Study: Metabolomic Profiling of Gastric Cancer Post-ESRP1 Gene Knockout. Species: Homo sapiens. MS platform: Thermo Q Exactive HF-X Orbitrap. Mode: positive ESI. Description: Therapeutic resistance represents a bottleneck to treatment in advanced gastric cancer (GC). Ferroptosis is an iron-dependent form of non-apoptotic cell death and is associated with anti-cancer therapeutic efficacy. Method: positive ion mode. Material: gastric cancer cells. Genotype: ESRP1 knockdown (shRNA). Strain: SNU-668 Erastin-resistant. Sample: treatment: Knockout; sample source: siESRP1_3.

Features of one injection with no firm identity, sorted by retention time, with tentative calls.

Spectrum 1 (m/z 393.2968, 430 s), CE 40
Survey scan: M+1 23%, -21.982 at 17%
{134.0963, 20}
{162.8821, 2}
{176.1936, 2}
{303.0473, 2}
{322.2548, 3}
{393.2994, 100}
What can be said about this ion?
Fragments with one fitting formula: 134.0963 C9H12N+.

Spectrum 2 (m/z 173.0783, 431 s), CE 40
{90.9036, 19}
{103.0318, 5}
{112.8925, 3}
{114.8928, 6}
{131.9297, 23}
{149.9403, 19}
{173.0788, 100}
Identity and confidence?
Likely inorganic or metal-containing ion. Confidence 0.80.

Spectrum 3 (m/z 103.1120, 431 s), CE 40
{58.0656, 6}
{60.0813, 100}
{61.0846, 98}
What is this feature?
Fragments with one fitting formula: 60.0813 C3H10N+, 58.0656 C3H8N+. The spectrum may be mixed.

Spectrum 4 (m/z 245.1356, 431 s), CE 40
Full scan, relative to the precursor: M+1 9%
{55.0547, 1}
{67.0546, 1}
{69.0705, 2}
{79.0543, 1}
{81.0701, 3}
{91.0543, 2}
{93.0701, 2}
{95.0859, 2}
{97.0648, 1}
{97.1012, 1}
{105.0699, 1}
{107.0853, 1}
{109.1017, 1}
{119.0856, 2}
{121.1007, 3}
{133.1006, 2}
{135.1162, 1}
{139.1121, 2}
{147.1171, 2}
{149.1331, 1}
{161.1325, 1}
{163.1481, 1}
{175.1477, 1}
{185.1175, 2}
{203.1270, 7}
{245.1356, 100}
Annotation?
Fragments with one fitting formula: 161.1325 C12H17+, 147.1171 C11H15+, 119.0856 C9H11+, 109.1017 C8H13+, 107.0853 C8H11+, 105.0699 C8H9+, 95.0859 C7H11+, 93.0701 C7H9+, 91.0543 C7H7+, 81.0701 C6H9+, 79.0543 C6H7+, 69.0705 C5H9+, 67.0546 C5H7+, 55.0547 C4H7+. Commonly read as 91.0543 (benzyl or tropylium), though other structures fit.

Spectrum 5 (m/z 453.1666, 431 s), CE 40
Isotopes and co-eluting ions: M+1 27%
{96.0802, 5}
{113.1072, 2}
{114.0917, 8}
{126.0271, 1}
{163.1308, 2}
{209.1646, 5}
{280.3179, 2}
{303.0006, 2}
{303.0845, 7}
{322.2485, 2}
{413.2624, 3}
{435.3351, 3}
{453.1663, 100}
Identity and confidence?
Tentative composition C24H30KO6+. This ion alone may not settle the call.

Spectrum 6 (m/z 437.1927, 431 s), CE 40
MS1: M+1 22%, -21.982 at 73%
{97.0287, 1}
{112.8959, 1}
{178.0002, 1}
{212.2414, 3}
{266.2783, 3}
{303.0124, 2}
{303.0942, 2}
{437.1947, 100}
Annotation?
Ion formula C24H30NaO6+; adduct and structure open. This ion alone may not settle the call.

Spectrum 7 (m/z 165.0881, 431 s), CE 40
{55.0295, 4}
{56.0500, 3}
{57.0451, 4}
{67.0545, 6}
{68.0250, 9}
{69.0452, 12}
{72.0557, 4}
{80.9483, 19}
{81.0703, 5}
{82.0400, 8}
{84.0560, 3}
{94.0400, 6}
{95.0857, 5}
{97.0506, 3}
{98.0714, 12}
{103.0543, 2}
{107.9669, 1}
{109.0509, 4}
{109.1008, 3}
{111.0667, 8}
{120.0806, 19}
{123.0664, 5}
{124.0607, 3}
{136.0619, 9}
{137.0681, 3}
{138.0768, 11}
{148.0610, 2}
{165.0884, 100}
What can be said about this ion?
Tentative composition C6H9N6+. This spectrum alone may not be enough to confirm it. Confidence 0.83.
Peak assignments: m/z 165.0884 C6H9N6+ precursor; m/z 148.0610 C6H6N5+ loss of NH3; m/z 138.0768 C5H8N5+ loss of HCN; m/z 136.0619 C5H6N5+ loss of CH3N; m/z 123.0664 C5H7N4+ loss of CH2N2; m/z 111.0667 C4H7N4+ loss of C2H2N2; m/z 109.0509 C4H5N4+ loss of C2H4N2; m/z 98.0714 C4H8N3+ loss of C2HN3; m/z 94.0400 C4H4N3+ loss of C2H5N3; m/z 84.0560 C3H6N3+ loss of C3H3N3; m/z 82.0400 C3H4N3+ loss of C3H5N3; m/z 69.0452 C3H5N2+ loss of C3H4N4; m/z 57.0451 C2H5N2+; m/z 56.0500 C3H6N+; m/z 55.0295 C2H3N2+

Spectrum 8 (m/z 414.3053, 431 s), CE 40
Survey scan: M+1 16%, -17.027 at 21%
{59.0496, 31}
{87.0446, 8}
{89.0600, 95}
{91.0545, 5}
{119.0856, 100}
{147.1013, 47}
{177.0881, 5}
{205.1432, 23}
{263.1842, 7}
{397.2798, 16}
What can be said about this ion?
Ion C19H44NO8+, likely [M+NH4]+ of C19H40O8; structure open. Confidence 0.77.
Peak assignments: m/z 397.2798 C19H41O8+ loss of NH3; m/z 205.1432 C10H21O4+; m/z 147.1013 C7H15O3+; m/z 119.0856 C9H11+; m/z 91.0545 C7H7+; m/z 89.0600 C4H9O2+; m/z 87.0446 C4H7O2+; m/z 59.0496 C3H7O+

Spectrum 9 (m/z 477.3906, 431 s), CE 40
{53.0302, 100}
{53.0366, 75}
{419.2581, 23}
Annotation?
Ion formula C28H54NaO4+; adduct and structure open. This ion alone may not settle the call. The spectrum may be mixed.

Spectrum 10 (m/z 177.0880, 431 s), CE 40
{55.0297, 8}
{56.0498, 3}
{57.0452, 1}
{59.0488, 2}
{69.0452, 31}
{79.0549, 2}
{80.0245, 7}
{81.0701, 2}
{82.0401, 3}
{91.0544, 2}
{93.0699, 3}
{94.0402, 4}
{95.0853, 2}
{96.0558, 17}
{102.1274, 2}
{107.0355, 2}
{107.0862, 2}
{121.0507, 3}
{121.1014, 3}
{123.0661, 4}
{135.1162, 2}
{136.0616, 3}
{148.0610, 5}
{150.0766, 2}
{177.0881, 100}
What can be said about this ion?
Ion C7H9N6+, likely [M+H]+ of C7H8N6; structure open. Confidence 0.79.
Peak assignments: m/z 177.0881 C7H9N6+ precursor; m/z 150.0766 C6H8N5+ loss of HCN; m/z 148.0610 C6H6N5+ loss of CH3N; m/z 136.0616 C5H6N5+ loss of C2H3N; m/z 123.0661 C5H7N4+ loss of C2H2N2; m/z 121.0507 C5H5N4+ loss of C2H4N2; m/z 107.0355 C4H3N4+ loss of C3H6N2; m/z 96.0558 C4H6N3+ loss of C3H3N3; m/z 94.0402 C4H4N3+ loss of C3H5N3; m/z 82.0401 C3H4N3+ loss of C4H5N3; m/z 80.0245 C3H2N3+ loss of C4H7N3; m/z 69.0452 C3H5N2+; m/z 57.0452 C2H5N2+; m/z 56.0498 C3H6N+; m/z 55.0297 C2H3N2+

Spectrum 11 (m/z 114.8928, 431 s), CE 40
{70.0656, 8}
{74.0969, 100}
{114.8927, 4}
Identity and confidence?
No confident match or formula.

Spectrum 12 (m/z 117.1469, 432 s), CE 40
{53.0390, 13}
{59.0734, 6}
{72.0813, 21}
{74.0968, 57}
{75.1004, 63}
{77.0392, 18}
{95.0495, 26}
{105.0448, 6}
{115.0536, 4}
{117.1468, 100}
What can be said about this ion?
Ion formula C7H18N+; adduct and structure open. What was isolated is the M+1 isotope of that ion.

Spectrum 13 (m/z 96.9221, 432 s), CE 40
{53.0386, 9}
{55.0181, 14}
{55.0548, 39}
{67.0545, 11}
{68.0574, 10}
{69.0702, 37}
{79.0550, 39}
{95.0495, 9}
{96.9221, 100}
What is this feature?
No confident match or formula.

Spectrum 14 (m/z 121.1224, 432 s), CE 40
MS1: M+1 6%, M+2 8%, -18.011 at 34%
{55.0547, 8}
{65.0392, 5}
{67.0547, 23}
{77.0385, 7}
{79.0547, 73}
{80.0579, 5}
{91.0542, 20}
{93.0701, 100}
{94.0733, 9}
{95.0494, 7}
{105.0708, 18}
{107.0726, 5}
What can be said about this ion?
No annotation.

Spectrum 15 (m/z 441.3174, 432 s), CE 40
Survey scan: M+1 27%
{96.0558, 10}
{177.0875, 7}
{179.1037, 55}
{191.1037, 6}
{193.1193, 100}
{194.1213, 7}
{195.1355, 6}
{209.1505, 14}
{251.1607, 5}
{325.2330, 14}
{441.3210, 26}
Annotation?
Fragments with one fitting formula: 96.0558 C4H6N3+. Tentative formulas, best first: C21H41N6O4+ 0.11.

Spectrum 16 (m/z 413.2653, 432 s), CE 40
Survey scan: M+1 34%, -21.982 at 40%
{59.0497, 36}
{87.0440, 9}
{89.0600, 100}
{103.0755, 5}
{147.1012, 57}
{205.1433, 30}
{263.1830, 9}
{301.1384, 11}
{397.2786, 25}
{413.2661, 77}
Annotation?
Fragments with one fitting formula: 103.0755 C5H11O2+, 89.0600 C4H9O2+, 87.0440 C4H7O2+, 59.0497 C3H7O+. Commonly read as 89.0600 (polyethylene glycol unit), though other structures fit. Tentative formulas, best first: C24H38NaO4+ 0.18.
